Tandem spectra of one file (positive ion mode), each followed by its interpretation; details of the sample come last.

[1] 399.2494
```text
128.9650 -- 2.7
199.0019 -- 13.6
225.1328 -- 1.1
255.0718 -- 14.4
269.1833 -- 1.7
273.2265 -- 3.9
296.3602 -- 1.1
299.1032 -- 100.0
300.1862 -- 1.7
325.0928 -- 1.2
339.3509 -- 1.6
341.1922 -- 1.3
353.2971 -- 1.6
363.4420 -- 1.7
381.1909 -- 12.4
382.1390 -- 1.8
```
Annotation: Composition C18H40O7P+; not identified further. A better scan would help confirm this. Some main peaks are unassigned, so the spectrum may be mixed. Retention time: 77.8 min.

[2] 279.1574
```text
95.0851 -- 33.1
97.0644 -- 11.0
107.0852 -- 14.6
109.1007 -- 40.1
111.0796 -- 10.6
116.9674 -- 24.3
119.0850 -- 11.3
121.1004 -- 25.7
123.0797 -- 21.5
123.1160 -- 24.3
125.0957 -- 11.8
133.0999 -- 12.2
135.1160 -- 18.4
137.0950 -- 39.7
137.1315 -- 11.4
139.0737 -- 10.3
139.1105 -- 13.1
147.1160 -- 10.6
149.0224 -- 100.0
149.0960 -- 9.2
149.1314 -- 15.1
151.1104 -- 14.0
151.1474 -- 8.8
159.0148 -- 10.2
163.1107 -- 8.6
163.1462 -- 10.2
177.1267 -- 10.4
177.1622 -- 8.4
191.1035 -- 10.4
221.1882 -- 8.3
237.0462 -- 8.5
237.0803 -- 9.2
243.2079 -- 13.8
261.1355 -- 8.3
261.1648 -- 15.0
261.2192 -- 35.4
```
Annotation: C16H23O4+; most likely C16H22O4 as [M+H]+. No structure assigned. Likely class: Benzene and substituted derivatives. (p = 0.85). Retention time: 77.8 min.
Assigned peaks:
  95.0851 = C7H11+ (loss of C9H12O4)
  97.0644 = C6H9O+ (loss of C10H14O3)
  107.0852 = C8H11+ (loss of C8H12O4)
  109.1007 = C8H13+ (loss of C8H10O4)
  111.0796 = C7H11O+ (loss of C9H12O3)
  119.0850 = C9H11+ (loss of C7H12O4)
  121.1004 = C9H13+ (loss of C7H10O4)
  123.0797 = C8H11O+ (loss of C8H12O3)
  123.1160 = C9H15+ (loss of C7H8O4)
  125.0957 = C8H13O+ (loss of C8H10O3)
  133.0999 = C10H13+ (loss of C6H10O4)
  135.1160 = C10H15+ (loss of C6H8O4)
  137.0950 = C9H13O+ (loss of C7H10O3)
  137.1315 = C10H17+ (loss of C6H6O4)
  139.0737 = C8H11O2+ (loss of C8H12O2)
  139.1105 = C9H15O+ (loss of C7H8O3)
  147.1160 = C11H15+ (loss of C5H8O4)
  149.0224 = C8H5O3+ (loss of C8H18O)
  149.0960 = C10H13O+ (loss of C6H10O3)
  149.1314 = C11H17+ (loss of C5H6O4)
  151.1104 = C10H15O+ (loss of C6H8O3)
  151.1474 = C11H19+ (loss of C5H4O4)
  163.1107 = C11H15O+ (loss of C5H8O3)
  177.1267 = C12H17O+ (loss of C4H6O3)
  177.1622 = C13H21+ (loss of C3H2O4)
Chance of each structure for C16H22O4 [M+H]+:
  Dibutyl phthalate, CCCCOC(=O)c1ccccc1C(=O)OCCCC, p=26%
  MEHP, CCCCC(CC)COC(=O)c1ccccc1C(=O)O, p=9%
  Diisobutyl phthalate, CC(C)COC(=O)c1ccccc1C(=O)OCC(C)C, p=8%
  Octyl hydrogen phthalate, CCCCCCCCOC(=O)c1ccccc1C(=O)O, p=4%
  none of these, p=53%

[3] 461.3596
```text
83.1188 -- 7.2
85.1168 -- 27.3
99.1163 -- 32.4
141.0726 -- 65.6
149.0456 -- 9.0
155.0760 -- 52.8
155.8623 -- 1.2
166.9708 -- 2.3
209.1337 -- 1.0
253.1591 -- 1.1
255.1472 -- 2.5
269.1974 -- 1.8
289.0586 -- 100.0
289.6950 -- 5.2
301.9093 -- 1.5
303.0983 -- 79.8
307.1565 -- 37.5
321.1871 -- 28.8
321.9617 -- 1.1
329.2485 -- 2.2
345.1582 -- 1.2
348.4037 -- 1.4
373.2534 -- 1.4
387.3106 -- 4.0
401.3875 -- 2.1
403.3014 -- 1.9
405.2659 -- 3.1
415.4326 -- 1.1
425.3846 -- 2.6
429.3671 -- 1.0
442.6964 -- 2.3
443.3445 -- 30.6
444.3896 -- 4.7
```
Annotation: Composition C29H49O4+; not identified further. A better scan would help confirm this. Some main peaks are unassigned, so the spectrum may be mixed. Retention time: 77.9 min.

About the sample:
Organism: Mus musculus
Mass spectrometer: LTQ Orbitrap Velos Pro
This injection: time: 4 days; material: lung; method: lipidomics LC-MS/MS positive mode, LTQ Orbitrap Velos Pro
Data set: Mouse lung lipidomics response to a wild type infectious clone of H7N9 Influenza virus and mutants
